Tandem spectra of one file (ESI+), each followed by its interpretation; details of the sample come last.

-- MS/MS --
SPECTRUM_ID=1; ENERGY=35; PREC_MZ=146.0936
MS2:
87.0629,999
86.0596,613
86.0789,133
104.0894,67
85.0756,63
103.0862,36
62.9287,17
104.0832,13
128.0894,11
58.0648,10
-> Ion formula probably C8H13NNa+. Another ion of the same compound would help confirm this. Some main peaks are unassigned, so the spectrum may be mixed. The spectrum may be mixed. It comes off at 183 s.

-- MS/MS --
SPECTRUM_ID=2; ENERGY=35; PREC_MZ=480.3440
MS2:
480.3437,999 = precursor
104.1064,445 = C5H14NO+
86.0960,313 = C5H12N+
184.0725,219 = C5H15NO4P+
124.9994,164 = C2H6O4P+
181.0248,120 = C5H10O5P+
89.0592,101
240.0989,78 = C8H19NO5P+
71.0853,67 = C5H11+
239.1486,61
445.1199,58
187.0552,55
413.1226,54
255.9747,51
274.3246,48
125.8484,47
130.0544,46
108.8593,45
-> Likely formula C24H50NO6P ([M+H]+, ion C24H51NO6P+). Likely class: Glycerophospholipids. A better scan would help confirm this. Estimated probability 0.89. It comes off at 221 s.

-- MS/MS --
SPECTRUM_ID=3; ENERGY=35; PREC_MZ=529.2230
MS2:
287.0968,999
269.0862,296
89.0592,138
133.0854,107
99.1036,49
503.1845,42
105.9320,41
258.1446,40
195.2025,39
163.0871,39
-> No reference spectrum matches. Formula: undetermined. It comes off at 188 s.

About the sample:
Organism: Homo sapiens
Instrument: Obitrap ID-X Tribrid
Run details: time: 2-10 days (fresh, pre-placement); method: HILIC, positive ESI, metabolomics; decomposition stage: Fresh; material: tibial bone; clinical group: deceased body donor
Study: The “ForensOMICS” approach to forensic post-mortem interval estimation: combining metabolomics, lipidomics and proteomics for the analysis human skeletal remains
